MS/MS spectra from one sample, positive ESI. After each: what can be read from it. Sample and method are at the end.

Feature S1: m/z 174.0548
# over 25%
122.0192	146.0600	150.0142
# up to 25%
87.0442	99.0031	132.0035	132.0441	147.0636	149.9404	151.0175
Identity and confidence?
C10H8NO2+; most likely C10H7NO2 as [M+H]+. No structure assigned. Some main peaks are unassigned, so the spectrum may be mixed. Elutes at 2.1 min.

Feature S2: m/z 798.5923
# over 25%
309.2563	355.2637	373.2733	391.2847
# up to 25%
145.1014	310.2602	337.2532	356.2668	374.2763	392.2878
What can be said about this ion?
[2M+NH4]+ of C24H38O4; a weak lead is 12-Ketolithocholic acid, CC(CCC(=O)O)C1CCC2C3CCC4CC(O)CCC4(C)C3CC(=O)C12C or something close to it. Another ion of the same compound would help confirm this. Estimated probability 0.67. Elutes at 4.7 min.
Fragment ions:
  145.1014: C11H13+
  309.2563: C23H33+
  337.2532: C24H33O+
  355.2637: C24H35O2+
  373.2733: C24H37O3+
  391.2847: C24H39O4+

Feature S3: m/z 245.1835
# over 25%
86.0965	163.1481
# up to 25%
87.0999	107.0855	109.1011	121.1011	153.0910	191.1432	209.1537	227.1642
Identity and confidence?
No formula scored well. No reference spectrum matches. Elutes at 2.6 min.

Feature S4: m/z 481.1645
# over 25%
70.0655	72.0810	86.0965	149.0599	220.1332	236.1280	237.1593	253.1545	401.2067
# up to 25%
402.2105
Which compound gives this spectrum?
C22H29N2O8S+; most likely C22H28N2O8S as [M+H]+. No structure assigned. Estimated probability 0.85. Elutes at 2.4 min.
Fragment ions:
  70.0655: C4H8N+
  72.0810: C4H10N+
  86.0965: C5H12N+
  149.0599: C9H9O2+
  220.1332: C13H18NO2+
  236.1280: C13H18NO3+
  237.1593: C13H21N2O2+
  253.1545: C13H21N2O3+
  401.2067: C22H29N2O5+ (SO3 lost)

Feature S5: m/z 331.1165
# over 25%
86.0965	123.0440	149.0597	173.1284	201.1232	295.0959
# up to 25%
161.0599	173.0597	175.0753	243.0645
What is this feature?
Mass differences fit 2 H2O to 295.0959. Low-mass fragments fit 86.0965 C5H12N+. Possible markers: 86.0965 (leucine or isoleucine immonium). No formula scored well. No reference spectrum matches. Elutes at 2.2 min.

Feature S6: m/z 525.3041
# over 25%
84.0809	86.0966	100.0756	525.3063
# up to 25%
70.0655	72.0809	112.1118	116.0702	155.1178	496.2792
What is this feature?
Low-mass fragments fit 116.0702 C5H10NO2+, 112.1118 C7H14N+, 86.0966 C5H12N+, 84.0809 C5H10N+, 72.0809 C4H10N+, 70.0655 C4H8N+. Possible markers: 86.0966 (leucine or isoleucine immonium), 84.0809 (lysine or pipecolate immonium), 70.0655 (proline immonium). No formula scored well. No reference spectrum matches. Elutes at 2.1 min.

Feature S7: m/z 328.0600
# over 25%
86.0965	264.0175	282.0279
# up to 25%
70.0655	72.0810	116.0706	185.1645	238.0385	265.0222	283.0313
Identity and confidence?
Low-mass fragments fit 116.0706 C5H10NO2+, 86.0965 C5H12N+, 72.0810 C4H10N+, 70.0655 C4H8N+. Possible markers: 86.0965 (leucine or isoleucine immonium). No formula scored well. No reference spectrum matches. Elutes at 1.7 min.

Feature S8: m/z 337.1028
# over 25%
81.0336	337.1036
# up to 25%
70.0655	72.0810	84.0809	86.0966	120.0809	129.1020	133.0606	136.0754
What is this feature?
Low-mass fragments fit 120.0809 C8H10N+, 86.0966 C5H12N+, 84.0809 C5H10N+, 72.0810 C4H10N+, 70.0655 C4H8N+. Possible markers: 120.0809 (phenylalanine immonium), 86.0966 (leucine or isoleucine immonium), 84.0809 (lysine or pipecolate immonium). No formula scored well. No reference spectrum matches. Elutes at 0.6 min.

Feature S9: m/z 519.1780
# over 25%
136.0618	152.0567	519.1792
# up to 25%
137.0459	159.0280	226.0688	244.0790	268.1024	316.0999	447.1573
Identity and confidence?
Composition C19H32N2NaO13+; not identified further. This scan alone may not settle the call. Elutes at 0.4 min.

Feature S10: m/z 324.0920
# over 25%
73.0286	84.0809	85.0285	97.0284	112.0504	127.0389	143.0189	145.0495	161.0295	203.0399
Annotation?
Tentative composition C11H18NO10+. Estimated probability 0.76. Elutes at 0.3 min.
Fragment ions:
  73.0286: C3H5O2+
  84.0809: C5H10N+
  85.0285: C4H5O2+
  97.0284: C5H5O2+
  127.0389: C6H7O3+ (C5H11NO7 lost)
  143.0189: C2H7O7+ (C9H11NO3 lost)
  145.0495: C6H9O4+ (C5H9NO6 lost)
  203.0399: C4H11O9+ (C7H7NO lost)

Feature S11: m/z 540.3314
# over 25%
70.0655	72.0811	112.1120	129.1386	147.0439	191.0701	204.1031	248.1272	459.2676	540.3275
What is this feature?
Low-mass fragments fit 129.1386 C7H17N2+, 112.1120 C7H14N+, 72.0811 C4H10N+, 70.0655 C4H8N+. Possible markers: 70.0655 (proline immonium). No formula scored well. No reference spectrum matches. Elutes at 2.1 min.

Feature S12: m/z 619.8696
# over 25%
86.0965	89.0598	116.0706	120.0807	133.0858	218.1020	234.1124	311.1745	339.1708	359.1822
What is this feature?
Low-mass fragments fit 120.0807 C8H10N+, 116.0706 C5H10NO2+, 89.0598 C4H9O2+, 86.0965 C5H12N+. Possible markers: 120.0807 (phenylalanine immonium), 89.0598 (polyethylene glycol unit), 86.0965 (leucine or isoleucine immonium). No formula scored well. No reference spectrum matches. Elutes at 3.0 min.

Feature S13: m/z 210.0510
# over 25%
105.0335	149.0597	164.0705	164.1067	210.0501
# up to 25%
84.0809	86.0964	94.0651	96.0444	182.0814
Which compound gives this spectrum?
Low-mass fragments fit 86.0964 C5H12N+, 84.0809 C5H10N+. Possible markers: 86.0964 (leucine or isoleucine immonium), 84.0809 (lysine or pipecolate immonium). No formula scored well. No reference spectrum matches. Elutes at 0.5 min.

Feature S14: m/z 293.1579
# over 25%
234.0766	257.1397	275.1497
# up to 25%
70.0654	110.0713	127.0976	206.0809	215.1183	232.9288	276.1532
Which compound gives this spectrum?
Low-mass fragments fit 127.0976 C5H11N4+, 70.0654 C4H8N+. No formula scored well. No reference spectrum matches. Elutes at 0.7 min.

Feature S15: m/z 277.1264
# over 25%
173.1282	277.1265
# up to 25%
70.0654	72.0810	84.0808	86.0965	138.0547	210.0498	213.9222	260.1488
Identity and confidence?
Low-mass fragments fit 86.0965 C5H12N+, 84.0808 C5H10N+, 72.0810 C4H10N+, 70.0654 C4H8N+. Possible markers: 86.0965 (leucine or isoleucine immonium), 84.0808 (lysine or pipecolate immonium), 70.0654 (proline immonium). No formula scored well. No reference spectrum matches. Elutes at 0.6 min.

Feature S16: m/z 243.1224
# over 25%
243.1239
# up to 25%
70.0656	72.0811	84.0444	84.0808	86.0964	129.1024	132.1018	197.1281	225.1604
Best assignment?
Low-mass fragments fit 86.0964 C5H12N+, 84.0808 C5H10N+, 84.0444 C4H6NO+, 72.0811 C4H10N+, 70.0656 C4H8N+. Possible markers: 86.0964 (leucine or isoleucine immonium), 84.0808 (lysine or pipecolate immonium), 84.0444 (glutamate or glutamine fragment). No formula scored well. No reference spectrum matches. Elutes at 0.7 min.

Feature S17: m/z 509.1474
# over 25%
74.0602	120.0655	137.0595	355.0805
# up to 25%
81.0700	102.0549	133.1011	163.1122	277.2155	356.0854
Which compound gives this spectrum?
Low-mass fragments fit 163.1122 C11H15O+, 133.1011 C10H13+, 120.0655 C4H10NO3+, 102.0549 C4H8NO2+, 81.0700 C6H9+, 74.0602 C3H8NO+. No formula scored well. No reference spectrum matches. Elutes at 3.4 min.

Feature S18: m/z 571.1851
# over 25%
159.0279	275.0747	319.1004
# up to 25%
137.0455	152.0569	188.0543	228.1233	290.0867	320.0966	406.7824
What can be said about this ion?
No formula scored well. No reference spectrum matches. Elutes at 0.4 min.

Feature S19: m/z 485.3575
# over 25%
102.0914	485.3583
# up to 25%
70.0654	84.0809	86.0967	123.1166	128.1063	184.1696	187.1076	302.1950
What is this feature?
Likely CC1(C)CC(OC(=O)CCC(=O)OC2CC(C)(C)N(CCO)C(C)(C)C2)CC(C)(C)N1CCO (C26H48N2O6, [M+H]+). Likely class: Piperidines. Estimated probability 0.71. Elutes at 1.5 min.
Fragment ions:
  70.0654: C4H8N+
  84.0809: C5H10N+ tetrahydropyridinium (piperidine type)
  86.0967: C5H12N+
  102.0914: C5H12NO+
  123.1166: C9H15+
  184.1696: C11H22NO+ from *C1CC(C)(C)N(CCO)C(C)(C)C1
  187.1076: C8H15N2O3+
  302.1950: C15H28NO5+ from *OC(=O)CCC(=O)OC1CC(C)(C)N(CCO)C(C)(C)C1
  485.3583: C26H49N2O6+ precursor
Ranked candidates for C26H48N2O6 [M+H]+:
  0.71 CC1(C)CC(OC(=O)CCC(=O)OC2CC(C)(C)N(CCO)C(C)(C)C2)CC(C)(C)N1CCO
  0.04 CCON1C(C)(C)CC(OC(=O)CCC(=O)OC2CC(C)(C)N(OCC)C(C)(C)C2)CC1(C)C
  0.25 none of these

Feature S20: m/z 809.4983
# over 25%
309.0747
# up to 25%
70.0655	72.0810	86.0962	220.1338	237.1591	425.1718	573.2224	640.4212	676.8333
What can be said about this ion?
Low-mass fragments fit 86.0962 C5H12N+, 72.0810 C4H10N+, 70.0655 C4H8N+. No formula scored well. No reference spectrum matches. Elutes at 3.3 min.

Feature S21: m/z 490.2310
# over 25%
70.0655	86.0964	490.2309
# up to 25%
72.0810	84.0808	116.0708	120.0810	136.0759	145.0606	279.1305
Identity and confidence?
Low-mass fragments fit 145.0606 C5H9N2O3+, 136.0759 C8H10NO+, 120.0810 C8H10N+, 116.0708 C5H10NO2+, 86.0964 C5H12N+, 84.0808 C5H10N+, 72.0810 C4H10N+, 70.0655 C4H8N+. Possible markers: 86.0964 (leucine or isoleucine immonium), 84.0808 (lysine or pipecolate immonium), 70.0655 (proline immonium). No formula scored well. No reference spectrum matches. Elutes at 2.5 min.

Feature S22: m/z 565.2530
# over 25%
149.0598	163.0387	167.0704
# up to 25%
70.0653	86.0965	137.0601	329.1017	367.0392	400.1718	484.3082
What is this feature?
Low-mass fragments fit 86.0965 C5H12N+, 70.0653 C4H8N+. Possible markers: 86.0965 (leucine or isoleucine immonium). No formula scored well. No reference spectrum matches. Elutes at 3.0 min.

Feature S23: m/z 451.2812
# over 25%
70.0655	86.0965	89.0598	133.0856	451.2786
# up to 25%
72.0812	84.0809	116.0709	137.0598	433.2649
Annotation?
Low-mass fragments fit 116.0709 C5H10NO2+, 89.0598 C4H9O2+, 86.0965 C5H12N+, 84.0809 C5H10N+, 72.0812 C4H10N+, 70.0655 C4H8N+. Possible markers: 89.0598 (polyethylene glycol unit), 86.0965 (leucine or isoleucine immonium), 84.0809 (lysine or pipecolate immonium). No formula scored well. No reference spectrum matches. Elutes at 2.6 min.

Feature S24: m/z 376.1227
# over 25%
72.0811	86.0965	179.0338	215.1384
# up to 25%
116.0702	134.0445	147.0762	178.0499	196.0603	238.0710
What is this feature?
Tentative composition C15H22NO10+. Estimated probability 0.70. Elutes at 0.5 min.
Fragment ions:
  72.0811: C4H10N+
  86.0965: C5H12N+
  116.0702: C5H10NO2+
  134.0445: C4H8NO4+
  178.0499: C9H8NO3+ (C6H14O7 lost)
  179.0338: C9H7O4+ (C6H15NO6 lost)
  196.0603: C9H10NO4+ (C6H12O6 lost)
  238.0710: C11H12NO5+ (C4H10O5 lost)

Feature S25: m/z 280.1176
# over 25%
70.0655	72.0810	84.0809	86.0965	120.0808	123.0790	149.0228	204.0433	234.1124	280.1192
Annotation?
Tentative composition C14H18NO5+. Estimated probability 0.69. Elutes at 0.6 min.
Fragment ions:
  70.0655: C4H8N+
  72.0810: C4H10N+
  84.0809: C5H10N+ (C9H8O5 lost)
  86.0965: C5H12N+ (C9H6O5 lost)
  120.0808: C8H10N+ (C6H8O5 lost)
  149.0228: C8H5O3+ (C6H13NO2 lost)
  234.1124: C13H16NO3+ (CH2O2 lost)
  280.1192: C14H18NO5+ precursor

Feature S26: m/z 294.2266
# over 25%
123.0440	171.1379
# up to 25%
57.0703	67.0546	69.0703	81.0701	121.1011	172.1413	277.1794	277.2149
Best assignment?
Tentative composition C14H32NO5+. This scan alone may not settle the call. Some main peaks are unassigned, so the spectrum may be mixed. Elutes at 4.5 min.

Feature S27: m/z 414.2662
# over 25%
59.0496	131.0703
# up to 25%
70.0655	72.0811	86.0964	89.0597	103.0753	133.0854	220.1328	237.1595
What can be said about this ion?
Formula candidates: C22H40NO4S+ (score 0.55, explains 73%). If right, neutral C22H39NO4S, [M+H]+. Assuming C22H40NO4S+: peaks explained: 220.1328 C13H18NO2+, 131.0703 C6H11O3+, 103.0753 C5H11O2+, 86.0964 C5H12N+, 72.0811 C4H10N+, 70.0655 C4H8N+, 59.0496 C3H7O+. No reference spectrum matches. Elutes at 2.9 min.

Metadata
Organism: Mus musculus
Acquired on: Q Exactive
Sample: material: feces; strain: C57BL/6N; method: C18 UHPLC, Q Exactive, positive mode
Project: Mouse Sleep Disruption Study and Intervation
Tags: Sleep Disruption
